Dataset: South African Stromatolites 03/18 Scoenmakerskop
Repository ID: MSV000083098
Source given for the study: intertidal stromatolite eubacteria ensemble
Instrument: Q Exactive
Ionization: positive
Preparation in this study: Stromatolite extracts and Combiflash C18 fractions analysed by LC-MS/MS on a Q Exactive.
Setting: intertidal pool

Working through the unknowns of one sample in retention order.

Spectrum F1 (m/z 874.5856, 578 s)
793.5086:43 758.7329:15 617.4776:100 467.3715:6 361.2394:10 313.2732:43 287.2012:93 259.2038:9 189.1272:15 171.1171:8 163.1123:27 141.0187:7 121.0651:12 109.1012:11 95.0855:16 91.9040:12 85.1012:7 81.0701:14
Low-mass fragments fit 171.1171 C13H15+, 163.1123 C11H15O+, 141.0187 C6H5O4+, 121.0651 C8H9O+, 109.1012 C8H13+, 95.0855 C7H11+, 85.1012 C6H13+, 81.0701 C6H9+. No formula scored well. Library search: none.

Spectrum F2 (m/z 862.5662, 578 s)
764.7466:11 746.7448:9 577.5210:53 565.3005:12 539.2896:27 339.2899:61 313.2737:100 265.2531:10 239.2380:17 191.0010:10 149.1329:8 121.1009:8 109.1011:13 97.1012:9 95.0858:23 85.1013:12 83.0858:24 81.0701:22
Low-mass fragments fit 149.1329 C11H17+, 121.1009 C9H13+, 109.1011 C8H13+, 97.1012 C7H13+, 95.0858 C7H11+, 85.1013 C6H13+, 83.0858 C6H11+, 81.0701 C6H9+. No formula scored well. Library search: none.

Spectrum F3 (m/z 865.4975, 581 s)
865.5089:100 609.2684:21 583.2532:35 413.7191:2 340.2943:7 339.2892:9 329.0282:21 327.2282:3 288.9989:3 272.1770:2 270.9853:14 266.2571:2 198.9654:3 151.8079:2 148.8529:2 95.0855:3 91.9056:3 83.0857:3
Low-mass fragments fit 95.0855 C7H11+, 83.0857 C6H11+. No formula scored well. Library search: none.

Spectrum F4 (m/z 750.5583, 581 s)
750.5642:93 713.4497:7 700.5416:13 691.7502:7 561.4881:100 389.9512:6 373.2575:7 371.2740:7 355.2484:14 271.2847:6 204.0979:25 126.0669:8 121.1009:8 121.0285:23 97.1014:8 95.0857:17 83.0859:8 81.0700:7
Low-mass fragments fit 121.1009 C9H13+, 97.1014 C7H13+, 95.0857 C7H11+, 83.0859 C6H11+, 81.0700 C6H9+. No formula scored well. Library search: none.

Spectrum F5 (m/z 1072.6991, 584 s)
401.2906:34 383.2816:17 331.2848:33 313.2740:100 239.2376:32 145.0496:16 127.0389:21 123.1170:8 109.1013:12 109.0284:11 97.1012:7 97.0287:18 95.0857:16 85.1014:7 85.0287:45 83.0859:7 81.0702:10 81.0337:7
Low-mass fragments fit 127.0389 C6H7O3+, 123.1170 C9H15+, 109.1013 C8H13+, 109.0284 C6H5O2+, 97.1012 C7H13+, 97.0287 C5H5O2+, 95.0857 C7H11+, 85.1014 C6H13+, 85.0287 C4H5O2+, 83.0859 C6H11+, 81.0702 C6H9+, 81.0337 C5H5O+. No formula scored well. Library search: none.

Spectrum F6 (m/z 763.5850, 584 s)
731.5571:20[C43H75N2O7+ loss of CH4O] 699.5315:11[C42H71N2O6+ loss of C2H8O2] 685.5519:7[C42H73N2O5+ loss of C2H6O3] 653.5252:8[C41H69N2O4+ loss of C3H10O4] 574.4904:31 545.4321:19[C33H57N2O4+] 527.4219:9[C33H55N2O3+] 389.2802:10[C23H37N2O3+] 372.2537:24[C23H34NO3+] 371.2706:12[C23H35N2O2+] 354.2438:9[C23H32NO2+] 320.2221:8[C19H30NO3+] 302.2113:18[C19H28NO2+] 281.1860:16[C15H25N2O3+] 235.1807:34[C14H23N2O+] 218.1543:100[C14H20NO+] 217.1703:28[C14H21N2+] 95.0856:7[C7H11+]
C44H79N2O8+; most likely C44H78N2O8 as [M+H]+. No structure assigned. (p = 0.77)

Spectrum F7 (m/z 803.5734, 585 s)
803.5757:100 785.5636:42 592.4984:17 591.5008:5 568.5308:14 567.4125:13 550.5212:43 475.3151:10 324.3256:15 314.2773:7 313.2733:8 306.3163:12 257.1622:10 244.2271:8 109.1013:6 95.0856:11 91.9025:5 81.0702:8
Neutral losses: H2O to 785.5636. Low-mass fragments fit 109.1013 C8H13+, 95.0856 C7H11+, 81.0702 C6H9+. No formula scored well. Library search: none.

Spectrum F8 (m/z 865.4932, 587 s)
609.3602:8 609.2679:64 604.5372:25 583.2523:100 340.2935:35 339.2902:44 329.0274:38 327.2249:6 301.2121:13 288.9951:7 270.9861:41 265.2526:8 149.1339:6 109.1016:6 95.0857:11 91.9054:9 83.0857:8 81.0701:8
Low-mass fragments fit 109.1016 C8H13+, 95.0857 C7H11+, 83.0857 C6H11+, 81.0701 C6H9+. No formula scored well. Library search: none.

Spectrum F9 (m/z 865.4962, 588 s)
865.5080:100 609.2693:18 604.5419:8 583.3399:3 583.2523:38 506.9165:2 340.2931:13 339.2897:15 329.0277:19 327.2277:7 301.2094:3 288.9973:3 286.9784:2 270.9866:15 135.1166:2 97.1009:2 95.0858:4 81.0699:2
Low-mass fragments fit 135.1166 C10H15+, 97.1009 C7H13+, 95.0858 C7H11+, 81.0699 C6H9+. No formula scored well. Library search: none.

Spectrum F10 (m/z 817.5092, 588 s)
817.5095:9[C41H78NaO12S+ (precursor)] 591.4959:100 579.2844:14 503.6131:2 496.4332:2 353.2668:17[C19H38NaO4+] 341.0486:2 313.2744:5[C19H37O3+] 284.3229:2 149.0217:2 91.9046:3
A weak lead: SQDG 32:0, C41H78O12S, [M+Na]+. (p = 0.57)

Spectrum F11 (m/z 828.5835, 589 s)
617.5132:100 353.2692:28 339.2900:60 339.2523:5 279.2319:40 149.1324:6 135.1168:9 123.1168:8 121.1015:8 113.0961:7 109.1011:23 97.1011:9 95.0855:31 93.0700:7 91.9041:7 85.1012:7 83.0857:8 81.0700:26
Low-mass fragments fit 149.1324 C11H17+, 135.1168 C10H15+, 123.1168 C9H15+, 121.1015 C9H13+, 113.0961 C7H13O+, 109.1011 C8H13+, 97.1011 C7H13+, 95.0855 C7H11+, 93.0700 C7H9+, 85.1012 C6H13+, 83.0857 C6H11+, 81.0700 C6H9+. No formula scored well. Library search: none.

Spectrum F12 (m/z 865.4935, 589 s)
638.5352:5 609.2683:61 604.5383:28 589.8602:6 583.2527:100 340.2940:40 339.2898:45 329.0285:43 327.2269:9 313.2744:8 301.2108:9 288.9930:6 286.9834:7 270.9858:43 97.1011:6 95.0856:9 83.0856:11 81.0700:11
Low-mass fragments fit 97.1011 C7H13+, 95.0856 C7H11+, 83.0856 C6H11+, 81.0700 C6H9+. No formula scored well. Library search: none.

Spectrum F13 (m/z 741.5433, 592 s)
741.5449:10[C44H73N2O7+ (precursor)] 455.3482:7[C25H47N2O5+] 437.3385:18[C25H45N2O4+] 420.3105:8[C25H42NO4+] 326.3051:7[C20H40NO2+] 291.2688:16[C20H35O+] 287.2013:41[C19H27O2+] 278.7144:5 189.1278:7[C13H17O+] 147.0763:24[C5H11N2O3+] 130.0501:100[C5H8NO3+] 129.0657:29[C5H9N2O2+] 107.0859:6[C8H11+] 101.0710:17[C4H9N2O+] 95.0855:8[C7H11+] 84.0446:35[C4H6NO+] 83.0605:12[C4H7N2+] 81.0700:12[C6H9+]
Best ion formula, uncertain: C44H73N2O7+. (p = 0.63)

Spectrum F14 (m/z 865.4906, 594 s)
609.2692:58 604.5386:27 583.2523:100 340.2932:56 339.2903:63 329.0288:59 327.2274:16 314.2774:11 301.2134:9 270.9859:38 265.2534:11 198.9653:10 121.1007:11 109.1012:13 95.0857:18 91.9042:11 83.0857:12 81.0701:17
Low-mass fragments fit 121.1007 C9H13+, 109.1012 C8H13+, 95.0857 C7H11+, 83.0857 C6H11+, 81.0701 C6H9+. No formula scored well. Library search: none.

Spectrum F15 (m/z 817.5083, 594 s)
817.5094:15[C41H78NaO12S+ (precursor)] 591.4962:100 579.2792:13[C25H48NaO11S+] 353.2669:20[C19H38NaO4+] 313.2721:3 268.2668:3 153.0436:2 129.8766:2 91.9060:5 91.9008:2
A weak lead: SQDG 32:0, C41H78O12S, [M+Na]+. (p = 0.57)

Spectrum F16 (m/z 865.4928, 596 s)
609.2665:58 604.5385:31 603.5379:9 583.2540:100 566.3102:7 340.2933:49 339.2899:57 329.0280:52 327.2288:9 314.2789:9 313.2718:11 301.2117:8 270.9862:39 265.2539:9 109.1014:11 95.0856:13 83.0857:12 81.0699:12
Low-mass fragments fit 109.1014 C8H13+, 95.0856 C7H11+, 83.0857 C6H11+, 81.0699 C6H9+. No formula scored well. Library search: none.

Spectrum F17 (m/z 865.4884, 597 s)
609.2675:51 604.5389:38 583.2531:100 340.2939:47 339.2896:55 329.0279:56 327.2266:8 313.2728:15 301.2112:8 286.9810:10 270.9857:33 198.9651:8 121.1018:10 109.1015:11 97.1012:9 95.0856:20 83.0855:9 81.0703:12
Low-mass fragments fit 121.1018 C9H13+, 109.1015 C8H13+, 97.1012 C7H13+, 95.0856 C7H11+, 83.0855 C6H11+, 81.0703 C6H9+. No formula scored well. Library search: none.

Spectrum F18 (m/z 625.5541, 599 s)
607.5385:26 589.5270:5 498.7204:5 383.3270:16[C22H43N2O3+] 377.7095:5 365.3176:24[C22H41N2O2+] 357.3111:44[C20H41N2O3+] 347.3037:7 294.2789:20[C19H36NO+] 252.1605:5[C14H22NO3+] 157.0970:6[C7H13N2O2+] 135.8198:4 133.0972:12[C5H13N2O2+] 116.0709:18[C5H10NO2+] 115.0867:100[C5H11N2O+] 92.0733:5 84.0416:4
C37H73N2O5+; most likely C37H72N2O5 as [M+H]+. No structure assigned. Likely class: Carboxylic acids and derivatives. (p = 0.94).
Structure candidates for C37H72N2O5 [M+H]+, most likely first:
  Ornithine-containing lipid, CC(C)CCCCCCCCCCCC(=O)OC(CCCCCCCCCCCC(C)C)CC(=O)NC(CCCN)C(=O)O 0.13
  none of these 0.87

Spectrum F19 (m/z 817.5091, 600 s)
817.5061:12[C41H78NaO12S+ (precursor)] 744.9534:3 642.8846:3 591.4966:100 579.2804:8[C25H48NaO11S+] 564.5376:4 493.2254:3 493.1531:3 353.2677:20 313.2740:5[C19H37O3+] 249.0054:4 175.1885:3 78.8920:2
A weak lead: SQDG 32:0, C41H78O12S, [M+Na]+. (p = 0.56)

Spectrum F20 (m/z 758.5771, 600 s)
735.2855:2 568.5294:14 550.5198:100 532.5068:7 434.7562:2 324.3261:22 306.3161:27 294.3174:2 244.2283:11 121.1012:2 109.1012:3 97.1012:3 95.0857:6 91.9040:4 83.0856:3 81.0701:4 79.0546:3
Candidate ion formulas, none certain: C42H80NO10+ (score 0.68, explains 78%). If right, neutral C42H79NO10, [M+H]+. Under C42H80NO10+: main product ions: 568.5294 C35H70NO4+, 550.5198 C35H68NO3+, 324.3261 C21H42NO+, 306.3161 C21H40N+, 244.2283 C14H30NO2+, 95.0857 C7H11+, 81.0701 C6H9+. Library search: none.

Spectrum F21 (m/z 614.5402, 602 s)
596.5259:79[C36H70NO5+ loss of H2O] 582.5089:16[C35H68NO5+ loss of CH4O] 578.5159:74[C36H68NO4+ loss of 2 H2O] 564.4980:34[C35H66NO4+ loss of CH6O2] 352.3207:31[C22H42NO2+] 324.2900:100[C20H38NO2+] 310.2744:89[C19H36NO2+] 296.2585:42[C18H34NO2+] 292.2636:45[C19H34NO+] 278.2483:30[C18H32NO+] 146.0814:24[C6H12NO3+] 114.0551:36[C5H8NO2+] 112.0760:21[C6H10NO+] 110.0602:32[C6H8NO+] 95.0854:17[C7H11+] 93.0701:15[C7H9+] 84.0446:26[C4H6NO+] 81.0700:16[C6H9+]
C36H72NO6+; most likely C36H71NO6 as [M+H]+. No structure assigned. (p = 0.85)

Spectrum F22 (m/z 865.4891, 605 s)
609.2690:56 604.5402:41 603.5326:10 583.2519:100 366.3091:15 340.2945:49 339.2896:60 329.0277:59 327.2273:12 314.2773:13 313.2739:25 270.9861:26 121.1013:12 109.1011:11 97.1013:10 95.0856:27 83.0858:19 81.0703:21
Low-mass fragments fit 121.1013 C9H13+, 109.1011 C8H13+, 97.1013 C7H13+, 95.0856 C7H11+, 83.0858 C6H11+, 81.0703 C6H9+. No formula scored well. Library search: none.

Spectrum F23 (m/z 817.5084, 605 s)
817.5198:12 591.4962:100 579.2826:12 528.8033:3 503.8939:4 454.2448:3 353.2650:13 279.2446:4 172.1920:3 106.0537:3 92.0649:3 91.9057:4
A weak lead: SQDG 32:0, C41H78O12S, [M+Na]+. (p = 0.56)

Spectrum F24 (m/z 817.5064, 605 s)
817.5121:13[C41H78NaO12S+ (precursor)] 591.5916:5 591.4962:100 579.2837:10 539.2721:3 499.5209:3 495.2777:4 456.7077:3 390.8271:3 353.2668:16[C19H38NaO4+] 204.0213:3 155.9823:3 106.0356:2 78.8943:3 75.0763:2
A weak lead: SQDG 32:0, C41H78O12S, [M+Na]+. (p = 0.55)

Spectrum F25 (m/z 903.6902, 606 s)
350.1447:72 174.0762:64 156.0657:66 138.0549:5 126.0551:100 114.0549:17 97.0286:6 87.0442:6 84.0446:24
Low-mass fragments fit 156.0657 C7H10NO3+, 126.0551 C6H8NO2+, 114.0549 C5H8NO2+, 97.0286 C5H5O2+, 87.0442 C4H7O2+, 84.0446 C4H6NO+. No formula scored well. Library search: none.
